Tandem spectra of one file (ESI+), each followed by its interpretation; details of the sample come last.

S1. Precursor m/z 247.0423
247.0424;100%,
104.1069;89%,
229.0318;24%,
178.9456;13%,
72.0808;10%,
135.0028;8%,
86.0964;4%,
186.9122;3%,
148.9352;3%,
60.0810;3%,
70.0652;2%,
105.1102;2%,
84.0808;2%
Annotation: Mass differences fit H2O to 229.0318. No formula scored well. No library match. RT 17 s.

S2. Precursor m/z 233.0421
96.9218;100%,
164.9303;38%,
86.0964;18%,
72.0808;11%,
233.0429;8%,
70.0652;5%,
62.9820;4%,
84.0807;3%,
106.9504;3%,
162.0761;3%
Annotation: Low-mass fragments fit 72.0808 C4H10N+. No formula scored well. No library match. RT 18 s.

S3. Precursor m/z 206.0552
146.9818;100% C2H5NaO4P+ (loss of C3H9N),
206.0558;38% C5H14NNaO4P+ precursor,
86.0964;38% C5H12N+,
174.0136;8%,
85.0284;7%,
70.0652;6% C4H8N+,
71.0731;4%,
60.0810;4%,
87.0324;3%,
188.0288;3%,
86.0316;3%,
104.1068;2%,
84.0809;2%,
62.9818;2%
Annotation: [M+Na]+ of C5H14NO4P, probably Phosphocholine, C[N+](C)(C)CCOP(=O)([O-])O. Confidence 0.89. RT 18 s.
Candidates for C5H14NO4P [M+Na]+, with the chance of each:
Phosphocholine, C[N+](C)(C)CCOP(=O)([O-])O: 89%
other: 11%

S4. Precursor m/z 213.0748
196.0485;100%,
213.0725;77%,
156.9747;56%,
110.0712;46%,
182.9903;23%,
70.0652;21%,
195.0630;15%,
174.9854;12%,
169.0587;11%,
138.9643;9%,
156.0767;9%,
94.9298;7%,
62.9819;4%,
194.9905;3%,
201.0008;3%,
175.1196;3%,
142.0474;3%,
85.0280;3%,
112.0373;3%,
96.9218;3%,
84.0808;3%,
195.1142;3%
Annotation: Mass differences fit NH3 to 196.0485. Low-mass fragments fit 156.0767 C6H10N3O2+, 110.0712 C5H8N3+, 70.0652 C4H8N+. Possible markers: 110.0712 (histidine immonium), 70.0652 (proline immonium). No formula scored well. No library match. RT 18 s.

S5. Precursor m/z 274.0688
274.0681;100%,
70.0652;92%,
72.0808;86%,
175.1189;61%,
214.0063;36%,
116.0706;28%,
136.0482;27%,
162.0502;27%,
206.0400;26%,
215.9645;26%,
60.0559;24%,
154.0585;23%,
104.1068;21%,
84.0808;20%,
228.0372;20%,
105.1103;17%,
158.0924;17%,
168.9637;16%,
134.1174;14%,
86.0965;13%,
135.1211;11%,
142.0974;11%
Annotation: Low-mass fragments fit 158.0924 C6H12N3O2+, 142.0974 C6H12N3O+, 134.1174 C6H16NO2+, 116.0706 C5H10NO2+, 104.1068 C5H14NO+, 86.0965 C5H12N+, 84.0808 C5H10N+, 72.0808 C4H10N+, 70.0652 C4H8N+. Possible markers: 104.1068 (choline), 84.0808 (lysine or pipecolate immonium), 70.0652 (proline immonium). No formula scored well. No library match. RT 18 s.

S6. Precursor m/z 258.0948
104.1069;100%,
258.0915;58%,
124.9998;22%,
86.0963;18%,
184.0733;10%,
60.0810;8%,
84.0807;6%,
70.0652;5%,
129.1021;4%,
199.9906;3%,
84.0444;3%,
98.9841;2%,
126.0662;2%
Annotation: Formula candidates: C15H16NOS+ (62% of fragment height); C9H17NNaO6+ (87% of fragment height). If right, neutral C15H15NOS, [M+H]+. Assuming C15H16NOS+: fragments: 84.0807 C5H10N+, 70.0652 C4H8N+, 60.0810 C3H10N+. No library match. RT 19 s.

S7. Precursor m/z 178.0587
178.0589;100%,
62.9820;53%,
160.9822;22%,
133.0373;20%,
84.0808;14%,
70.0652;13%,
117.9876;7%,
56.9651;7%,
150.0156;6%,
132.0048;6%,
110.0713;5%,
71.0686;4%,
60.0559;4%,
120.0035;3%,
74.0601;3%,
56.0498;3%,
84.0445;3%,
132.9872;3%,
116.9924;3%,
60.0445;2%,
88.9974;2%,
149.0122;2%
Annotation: The ion is C6H9N3NaO2+. RT 19 s.

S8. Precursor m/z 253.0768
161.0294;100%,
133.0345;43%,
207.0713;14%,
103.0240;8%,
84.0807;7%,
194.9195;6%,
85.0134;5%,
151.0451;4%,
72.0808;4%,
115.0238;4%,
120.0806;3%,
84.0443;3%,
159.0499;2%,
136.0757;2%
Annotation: Mass differences fit CH2O2 to 207.0713. Low-mass fragments fit 84.0807 C5H10N+. No formula scored well. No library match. RT 19 s.

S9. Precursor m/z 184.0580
166.0475;100% C6H9NNaO3+ (loss of H2O),
86.0964;94%,
124.9999;73%,
125.0208;40% C4H6NaO3+ (loss of C2H5NO),
184.0580;24% C6H11NNaO4+ precursor,
60.0810;18% C3H10N+,
98.9841;13%,
71.0729;10%,
104.1071;9%,
139.0365;4% C5H8NaO3+ (loss of CH3NO),
152.0319;4% C5H7NNaO3+ (loss of CH4O),
70.0651;3%
Annotation: Best ion formula, uncertain: C6H11NNaO4+. Confidence 0.57. RT 19 s.
Candidates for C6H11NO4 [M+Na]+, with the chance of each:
Glutamic acid gamma methyl ester, COC(=O)CCC(N)C(=O)O: 34%
other: 66%

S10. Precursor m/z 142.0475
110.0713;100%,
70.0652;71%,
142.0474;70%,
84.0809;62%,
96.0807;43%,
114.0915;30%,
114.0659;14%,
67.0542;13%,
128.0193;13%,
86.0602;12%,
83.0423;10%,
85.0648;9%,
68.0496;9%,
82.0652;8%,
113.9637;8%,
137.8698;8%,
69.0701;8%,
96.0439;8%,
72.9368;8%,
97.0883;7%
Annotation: Best ion formula, uncertain: C4H9NNaO3+. RT 20 s.

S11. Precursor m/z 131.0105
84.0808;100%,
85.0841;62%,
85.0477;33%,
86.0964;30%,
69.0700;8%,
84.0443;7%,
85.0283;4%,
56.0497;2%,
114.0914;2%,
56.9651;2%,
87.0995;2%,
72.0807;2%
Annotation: No formula scored well. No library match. RT 20 s.

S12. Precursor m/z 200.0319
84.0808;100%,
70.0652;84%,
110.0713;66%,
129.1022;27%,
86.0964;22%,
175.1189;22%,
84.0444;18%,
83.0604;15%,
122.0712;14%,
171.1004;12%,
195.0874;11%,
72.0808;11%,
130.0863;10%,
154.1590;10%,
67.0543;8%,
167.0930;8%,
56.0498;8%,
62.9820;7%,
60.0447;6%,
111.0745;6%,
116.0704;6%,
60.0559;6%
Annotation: The ion is C9H7NNaO3+. This ion alone may not settle the call. Much of the strong signal is not assigned to this ion. RT 22 s.

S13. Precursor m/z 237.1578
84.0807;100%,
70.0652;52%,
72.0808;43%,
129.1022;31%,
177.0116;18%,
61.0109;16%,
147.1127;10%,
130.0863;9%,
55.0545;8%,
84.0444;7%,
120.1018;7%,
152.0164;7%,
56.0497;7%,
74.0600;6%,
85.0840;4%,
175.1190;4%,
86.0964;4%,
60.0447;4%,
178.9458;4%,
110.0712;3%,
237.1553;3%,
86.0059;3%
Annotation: Low-mass fragments fit 147.1127 C6H15N2O2+, 130.0863 C6H12NO2+, 129.1022 C6H13N2O+, 120.1018 C5H14NO2+, 84.0807 C5H10N+, 84.0444 C4H6NO+, 74.0600 C3H8NO+, 72.0808 C4H10N+, 70.0652 C4H8N+, 56.0497 C3H6N+, 55.0545 C4H7+. Possible markers: 84.0807 (lysine or pipecolate immonium), 70.0652 (proline immonium). No formula scored well. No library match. RT 22 s.

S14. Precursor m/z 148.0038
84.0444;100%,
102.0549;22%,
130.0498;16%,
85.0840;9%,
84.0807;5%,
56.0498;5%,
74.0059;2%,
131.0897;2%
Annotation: The ion is C2H7NNaO3S+. This ion alone may not settle the call. Much of the strong signal is not assigned to this ion. RT 23 s.

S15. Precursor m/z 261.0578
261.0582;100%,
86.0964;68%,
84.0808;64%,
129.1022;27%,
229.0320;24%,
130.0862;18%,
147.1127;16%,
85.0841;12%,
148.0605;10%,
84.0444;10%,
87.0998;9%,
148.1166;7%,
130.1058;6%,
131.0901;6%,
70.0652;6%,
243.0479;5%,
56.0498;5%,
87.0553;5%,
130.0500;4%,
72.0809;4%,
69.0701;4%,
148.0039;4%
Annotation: Mass differences fit CH4O to 229.0320. Low-mass fragments fit 130.0500 C5H8NO3+, 87.0553 C3H7N2O+, 84.0444 C4H6NO+, 70.0652 C4H8N+, 56.0498 C3H6N+. No formula scored well. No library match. RT 24 s.

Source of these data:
Organism or sample type: Mus musculus
MS platform: Q Exactive
Material: cecum tissue
Treatment: uninfected control
Health: healthy
Method: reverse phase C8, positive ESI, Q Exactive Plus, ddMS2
Time: 89 days post infection
Title: Mice GIMap Large-Intestine Positive
Accession: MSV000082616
